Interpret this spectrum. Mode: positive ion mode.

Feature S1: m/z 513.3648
96.0806/6[C6H10N+]  114.0915/44[C6H12NO+]  206.1172/10[C12H16NO2+]  223.1436/4[C12H19N2O2+]  224.1284/25[C12H18NO3+]  227.1756/6[C12H23N2O2+]  228.1595/29[C12H22NO3+]  245.1857/6[C12H25N2O3+]  336.2290/5[C18H30N3O3+]  337.2122/6[C18H29N2O4+]  341.2431/5[C18H33N2O4+]  450.2979/16[C24H40N3O5+ loss of C2H9NO]  468.3074/100[C24H42N3O6+ loss of C2H7N]
ID: Tentative composition C26H49N4O6+. Observed at 5.0 min.
Possible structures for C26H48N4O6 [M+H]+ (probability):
  15% CC(=O)NCCCCCC(=O)NCCCCCC(=O)NCCCCCC(=O)NCCCCCC(=O)O
  85% something else

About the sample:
Source given for the study: Ocean Environmental Samples
Acquired on: Q Exactive
Study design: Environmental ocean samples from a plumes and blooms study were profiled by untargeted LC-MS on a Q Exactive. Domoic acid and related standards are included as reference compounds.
Sample metadata: method: Q Exactive LC-MS
Study: 220420 PlumesBlooms EnvMetabOrbi
MassIVE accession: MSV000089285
